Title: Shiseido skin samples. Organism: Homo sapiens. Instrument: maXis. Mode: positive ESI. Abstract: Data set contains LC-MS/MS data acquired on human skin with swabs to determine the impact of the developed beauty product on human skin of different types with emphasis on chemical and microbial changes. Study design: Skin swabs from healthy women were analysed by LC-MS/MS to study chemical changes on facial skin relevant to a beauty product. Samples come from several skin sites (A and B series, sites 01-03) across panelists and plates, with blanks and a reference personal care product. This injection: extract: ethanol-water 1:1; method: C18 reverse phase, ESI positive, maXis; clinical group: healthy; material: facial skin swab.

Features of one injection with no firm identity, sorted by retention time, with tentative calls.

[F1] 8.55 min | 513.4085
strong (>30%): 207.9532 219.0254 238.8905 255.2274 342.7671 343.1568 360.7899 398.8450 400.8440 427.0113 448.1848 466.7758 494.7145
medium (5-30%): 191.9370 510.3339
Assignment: Ion formula probably C28H58NaO6+. This ion alone may not settle the call. Some main peaks are unassigned, so the spectrum may be mixed.

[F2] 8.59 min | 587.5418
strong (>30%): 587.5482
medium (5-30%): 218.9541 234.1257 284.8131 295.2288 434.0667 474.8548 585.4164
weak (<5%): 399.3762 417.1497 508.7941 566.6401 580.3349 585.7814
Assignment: Ion formula probably C36H72N2NaO2+. This ion alone may not settle the call.

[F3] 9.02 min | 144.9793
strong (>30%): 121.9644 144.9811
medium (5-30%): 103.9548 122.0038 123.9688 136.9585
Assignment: Likely inorganic or metal-containing ion. A better scan would help confirm this.

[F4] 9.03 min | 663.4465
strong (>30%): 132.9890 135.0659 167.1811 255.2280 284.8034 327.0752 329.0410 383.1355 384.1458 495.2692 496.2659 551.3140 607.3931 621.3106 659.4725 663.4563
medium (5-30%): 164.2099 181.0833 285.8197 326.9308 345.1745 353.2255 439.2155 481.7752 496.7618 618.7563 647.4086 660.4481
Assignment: Ion formula probably C42H64O4P+. A better scan would help confirm this. Some main peaks are unassigned, so the spectrum may be mixed.

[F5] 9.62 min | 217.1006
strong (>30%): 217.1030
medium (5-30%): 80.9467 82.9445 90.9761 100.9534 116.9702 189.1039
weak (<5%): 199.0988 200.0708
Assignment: Likely inorganic or metal-containing ion. A better scan would help confirm this.

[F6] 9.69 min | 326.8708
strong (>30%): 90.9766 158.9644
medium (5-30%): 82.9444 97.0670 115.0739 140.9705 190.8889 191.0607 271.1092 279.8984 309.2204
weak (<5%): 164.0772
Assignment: Likely inorganic or metal-containing ion. A better scan would help confirm this.

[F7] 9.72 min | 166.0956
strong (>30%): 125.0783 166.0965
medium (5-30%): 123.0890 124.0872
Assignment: Composition C8H12N3O+; not identified further. A better scan would help confirm this.

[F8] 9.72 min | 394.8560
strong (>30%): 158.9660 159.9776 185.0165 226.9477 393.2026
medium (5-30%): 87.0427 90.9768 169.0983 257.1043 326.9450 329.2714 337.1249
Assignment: Likely inorganic or metal-containing ion. A better scan would help confirm this.

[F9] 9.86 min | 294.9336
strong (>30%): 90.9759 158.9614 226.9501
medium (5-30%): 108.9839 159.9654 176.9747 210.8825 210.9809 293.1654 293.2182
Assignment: Likely inorganic or metal-containing ion.

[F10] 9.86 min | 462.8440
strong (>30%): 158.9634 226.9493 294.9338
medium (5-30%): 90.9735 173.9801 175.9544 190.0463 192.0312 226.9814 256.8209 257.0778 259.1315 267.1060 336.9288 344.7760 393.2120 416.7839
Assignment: Likely inorganic or metal-containing ion. A better scan would help confirm this.

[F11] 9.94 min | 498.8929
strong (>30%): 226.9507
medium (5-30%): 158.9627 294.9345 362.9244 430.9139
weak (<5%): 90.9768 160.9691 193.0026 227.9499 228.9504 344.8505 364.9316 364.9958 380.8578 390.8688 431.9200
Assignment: Likely inorganic or metal-containing ion.

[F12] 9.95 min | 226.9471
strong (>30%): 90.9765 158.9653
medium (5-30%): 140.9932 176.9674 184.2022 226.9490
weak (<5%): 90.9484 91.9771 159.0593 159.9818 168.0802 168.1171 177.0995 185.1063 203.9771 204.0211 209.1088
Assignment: Likely inorganic or metal-containing ion. A better scan would help confirm this.

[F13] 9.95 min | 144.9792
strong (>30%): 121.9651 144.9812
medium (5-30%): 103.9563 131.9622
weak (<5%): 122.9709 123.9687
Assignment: Likely inorganic or metal-containing ion.

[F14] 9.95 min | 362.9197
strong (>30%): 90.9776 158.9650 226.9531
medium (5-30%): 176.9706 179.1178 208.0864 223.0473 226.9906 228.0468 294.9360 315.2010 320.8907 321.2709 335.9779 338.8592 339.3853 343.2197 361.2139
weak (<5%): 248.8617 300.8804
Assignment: Likely inorganic or metal-containing ion.

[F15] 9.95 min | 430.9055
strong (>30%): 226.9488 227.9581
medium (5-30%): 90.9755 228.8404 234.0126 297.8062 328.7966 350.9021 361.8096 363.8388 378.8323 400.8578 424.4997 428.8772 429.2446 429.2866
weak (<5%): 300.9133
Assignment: Likely inorganic or metal-containing ion. A better scan would help confirm this.

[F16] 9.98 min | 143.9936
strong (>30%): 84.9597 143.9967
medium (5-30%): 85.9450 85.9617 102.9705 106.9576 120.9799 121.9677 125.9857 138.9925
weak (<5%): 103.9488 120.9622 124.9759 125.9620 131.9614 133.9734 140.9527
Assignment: Likely inorganic or metal-containing ion.

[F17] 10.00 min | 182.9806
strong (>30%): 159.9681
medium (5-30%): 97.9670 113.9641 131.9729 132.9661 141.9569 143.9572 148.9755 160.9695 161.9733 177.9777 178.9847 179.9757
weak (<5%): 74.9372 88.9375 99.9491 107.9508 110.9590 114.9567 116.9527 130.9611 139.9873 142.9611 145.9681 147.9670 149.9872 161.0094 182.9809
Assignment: Likely inorganic or metal-containing ion.

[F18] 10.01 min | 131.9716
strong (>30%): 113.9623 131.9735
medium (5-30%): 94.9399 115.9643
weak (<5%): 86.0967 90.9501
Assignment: Likely inorganic or metal-containing ion. A better scan would help confirm this.
